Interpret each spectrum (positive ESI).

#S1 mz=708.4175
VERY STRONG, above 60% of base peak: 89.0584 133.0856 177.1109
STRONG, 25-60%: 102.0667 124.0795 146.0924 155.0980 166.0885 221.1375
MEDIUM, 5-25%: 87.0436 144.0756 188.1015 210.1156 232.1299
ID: Small ions: 144.0756 C5H10N3O2+, 133.0856 C6H13O3+, 89.0584 C4H9O2+, 87.0436 C4H7O2+. Commonly read as 133.0856 (polyethylene glycol unit), 89.0584 (polyethylene glycol unit), though other structures fit. Retention 5.3 min.

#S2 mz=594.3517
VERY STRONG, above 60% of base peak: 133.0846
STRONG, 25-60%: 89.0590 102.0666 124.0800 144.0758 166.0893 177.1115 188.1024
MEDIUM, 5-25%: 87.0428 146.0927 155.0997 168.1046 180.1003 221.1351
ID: Small ions: 89.0590 C4H9O2+, 87.0428 C4H7O2+. Commonly read as 89.0590 (polyethylene glycol unit), though other structures fit. Retention 5.6 min.

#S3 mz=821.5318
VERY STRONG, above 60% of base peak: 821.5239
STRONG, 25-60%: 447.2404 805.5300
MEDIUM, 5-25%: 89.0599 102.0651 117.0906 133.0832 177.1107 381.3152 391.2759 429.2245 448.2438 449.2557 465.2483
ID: Small ions: 117.0906 C6H13O2+, 102.0651 C3H8N3O+. Retention 5.6 min.

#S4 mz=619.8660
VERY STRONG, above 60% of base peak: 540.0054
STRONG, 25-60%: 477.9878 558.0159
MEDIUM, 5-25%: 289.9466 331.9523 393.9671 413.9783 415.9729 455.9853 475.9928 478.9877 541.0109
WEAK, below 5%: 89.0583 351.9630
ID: Reads as inorganic or metal-containing ion. Estimated probability 0.80. Retention 6.2 min.

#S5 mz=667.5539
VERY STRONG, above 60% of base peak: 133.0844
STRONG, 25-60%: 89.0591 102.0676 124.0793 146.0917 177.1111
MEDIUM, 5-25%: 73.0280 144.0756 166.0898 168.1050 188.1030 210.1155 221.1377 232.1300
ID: Best ion formula, uncertain: C40H75O7+. Estimated probability 0.75. Retention 5.5 min.
Peaks:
- 73.0280: C3H5O2+

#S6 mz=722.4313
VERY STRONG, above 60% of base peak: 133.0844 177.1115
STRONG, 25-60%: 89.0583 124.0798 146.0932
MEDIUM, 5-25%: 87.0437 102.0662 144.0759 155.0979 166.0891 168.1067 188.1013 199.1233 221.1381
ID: Small ions: 89.0583 C4H9O2+, 87.0437 C4H7O2+. Commonly read as 89.0583 (polyethylene glycol unit), though other structures fit. Retention 5.5 min.

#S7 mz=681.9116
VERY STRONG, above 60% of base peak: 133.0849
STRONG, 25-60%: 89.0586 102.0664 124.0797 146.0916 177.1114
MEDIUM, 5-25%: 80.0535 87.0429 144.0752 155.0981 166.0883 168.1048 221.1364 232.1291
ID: Small ions: 144.0752 C5H10N3O2+, 133.0849 C6H13O3+, 89.0586 C4H9O2+, 87.0429 C4H7O2+. Commonly read as 133.0849 (polyethylene glycol unit), 89.0586 (polyethylene glycol unit), though other structures fit. Retention 5.5 min.

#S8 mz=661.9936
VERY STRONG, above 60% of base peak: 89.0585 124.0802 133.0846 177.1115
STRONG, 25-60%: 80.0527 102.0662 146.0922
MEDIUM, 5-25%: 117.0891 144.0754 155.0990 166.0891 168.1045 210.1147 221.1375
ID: Small ions: 144.0754 C5H10N3O2+, 89.0585 C4H9O2+. Commonly read as 89.0585 (polyethylene glycol unit), though other structures fit. Retention 5.5 min.

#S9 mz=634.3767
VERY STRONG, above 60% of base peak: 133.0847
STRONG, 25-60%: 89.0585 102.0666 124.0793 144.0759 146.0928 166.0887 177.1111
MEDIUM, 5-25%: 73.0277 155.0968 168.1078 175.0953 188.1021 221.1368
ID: Small ions: 89.0585 C4H9O2+, 73.0277 C3H5O2+. Commonly read as 89.0585 (polyethylene glycol unit), though other structures fit. Retention 5.5 min.

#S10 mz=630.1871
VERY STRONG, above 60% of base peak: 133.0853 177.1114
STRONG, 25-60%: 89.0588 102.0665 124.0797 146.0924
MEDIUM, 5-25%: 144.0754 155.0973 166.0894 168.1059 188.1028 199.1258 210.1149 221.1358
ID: Small ions: 144.0754 C5H10N3O2+, 133.0853 C6H13O3+, 89.0588 C4H9O2+. Commonly read as 133.0853 (polyethylene glycol unit), 89.0588 (polyethylene glycol unit), though other structures fit. Retention 5.5 min.

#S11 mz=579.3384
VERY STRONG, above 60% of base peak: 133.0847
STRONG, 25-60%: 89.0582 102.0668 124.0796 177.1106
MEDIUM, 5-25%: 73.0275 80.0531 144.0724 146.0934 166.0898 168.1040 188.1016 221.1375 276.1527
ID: Small ions: 89.0582 C4H9O2+, 73.0275 C3H5O2+. Commonly read as 89.0582 (polyethylene glycol unit), though other structures fit. Retention 5.6 min.

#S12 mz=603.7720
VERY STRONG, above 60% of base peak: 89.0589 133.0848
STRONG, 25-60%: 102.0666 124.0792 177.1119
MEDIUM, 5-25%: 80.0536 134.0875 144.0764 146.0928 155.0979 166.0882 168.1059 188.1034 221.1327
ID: Small ions: 133.0848 C6H13O3+, 89.0589 C4H9O2+. Commonly read as 133.0848 (polyethylene glycol unit), 89.0589 (polyethylene glycol unit), though other structures fit. Retention 5.4 min.

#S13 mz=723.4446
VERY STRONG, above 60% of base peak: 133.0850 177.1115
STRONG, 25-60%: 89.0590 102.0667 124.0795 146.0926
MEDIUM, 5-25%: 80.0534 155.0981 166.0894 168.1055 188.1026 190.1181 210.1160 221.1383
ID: [M+H]+ of C32H66O17; probably HO-PEG16-OH, OCCOCCOCCOCCOCCOCCOCCOCCOCCOCCOCCOCCOCCOCCOCCOCCO or a near isomer. Estimated probability 0.88. Retention 5.4 min.
Possible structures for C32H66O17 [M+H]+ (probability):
- HO-PEG16-OH, OCCOCCOCCOCCOCCOCCOCCOCCOCCOCCOCCOCCOCCOCCOCCOCCO (43%)
- none of these (57%)
Peaks:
- 89.0590: C4H9O2+
- 133.0850: C6H13O3+

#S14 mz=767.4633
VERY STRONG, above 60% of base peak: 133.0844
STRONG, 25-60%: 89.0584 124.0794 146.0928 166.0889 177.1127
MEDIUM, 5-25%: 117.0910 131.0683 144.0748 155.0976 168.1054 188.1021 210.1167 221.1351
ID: [M+H]+ of C34H70O18; best candidate, uncertain: HO-PEG17-OH, OCCOCCOCCOCCOCCOCCOCCOCCOCCOCCOCCOCCOCCOCCOCCOCCOCCO. Retention 5.3 min.

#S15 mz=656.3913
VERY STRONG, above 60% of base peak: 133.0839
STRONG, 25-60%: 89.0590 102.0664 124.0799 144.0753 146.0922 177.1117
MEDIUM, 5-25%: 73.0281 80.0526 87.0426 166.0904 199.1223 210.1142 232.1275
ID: Small ions: 144.0753 C5H10N3O2+, 89.0590 C4H9O2+, 87.0426 C4H7O2+, 73.0281 C3H5O2+. Commonly read as 89.0590 (polyethylene glycol unit), though other structures fit. Retention 5.6 min.

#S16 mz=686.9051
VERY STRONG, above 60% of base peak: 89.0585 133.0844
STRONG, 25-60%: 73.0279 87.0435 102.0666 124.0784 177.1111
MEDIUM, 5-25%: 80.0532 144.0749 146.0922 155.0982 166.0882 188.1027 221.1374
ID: Small ions: 144.0749 C5H10N3O2+, 89.0585 C4H9O2+, 87.0435 C4H7O2+, 73.0279 C3H5O2+. Commonly read as 89.0585 (polyethylene glycol unit), though other structures fit. Retention 5.4 min.

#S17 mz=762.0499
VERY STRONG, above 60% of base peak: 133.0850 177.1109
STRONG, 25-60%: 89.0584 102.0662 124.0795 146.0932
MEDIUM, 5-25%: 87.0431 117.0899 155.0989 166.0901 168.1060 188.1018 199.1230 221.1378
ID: Small ions: 133.0850 C6H13O3+, 89.0584 C4H9O2+, 87.0431 C4H7O2+. Commonly read as 133.0850 (polyethylene glycol unit), 89.0584 (polyethylene glycol unit), though other structures fit. Retention 5.5 min.

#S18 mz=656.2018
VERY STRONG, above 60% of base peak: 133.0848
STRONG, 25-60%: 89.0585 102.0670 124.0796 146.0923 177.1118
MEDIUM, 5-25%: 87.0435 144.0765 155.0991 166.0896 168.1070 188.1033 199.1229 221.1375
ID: Small ions: 133.0848 C6H13O3+, 89.0585 C4H9O2+, 87.0435 C4H7O2+. Commonly read as 133.0848 (polyethylene glycol unit), 89.0585 (polyethylene glycol unit), though other structures fit. Retention 5.5 min.

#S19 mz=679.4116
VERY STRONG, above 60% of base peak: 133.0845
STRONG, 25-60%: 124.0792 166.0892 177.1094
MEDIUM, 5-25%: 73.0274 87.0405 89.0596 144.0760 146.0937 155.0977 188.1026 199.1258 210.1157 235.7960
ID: Small ions: 89.0596 C4H9O2+, 73.0274 C3H5O2+. Commonly read as 89.0596 (polyethylene glycol unit), though other structures fit. Retention 5.6 min.

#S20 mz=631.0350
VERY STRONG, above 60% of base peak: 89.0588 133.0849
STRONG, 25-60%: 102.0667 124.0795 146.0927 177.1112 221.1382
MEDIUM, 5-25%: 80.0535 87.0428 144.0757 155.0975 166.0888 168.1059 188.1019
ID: Small ions: 133.0849 C6H13O3+, 89.0588 C4H9O2+, 87.0428 C4H7O2+. Commonly read as 133.0849 (polyethylene glycol unit), 89.0588 (polyethylene glycol unit), though other structures fit. Retention 5.4 min.

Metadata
Organism: Homo sapiens
Instrument: maXis
Study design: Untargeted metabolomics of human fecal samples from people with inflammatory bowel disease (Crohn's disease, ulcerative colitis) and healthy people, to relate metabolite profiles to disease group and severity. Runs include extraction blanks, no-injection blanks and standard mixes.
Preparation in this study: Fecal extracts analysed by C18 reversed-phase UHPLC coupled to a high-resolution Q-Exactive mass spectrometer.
Clinical group: ulcerative colitis
Material: feces
Dataset: IBD Severity Part 2 Human Samples
Keywords: Human, IBD, Fecal, Serum
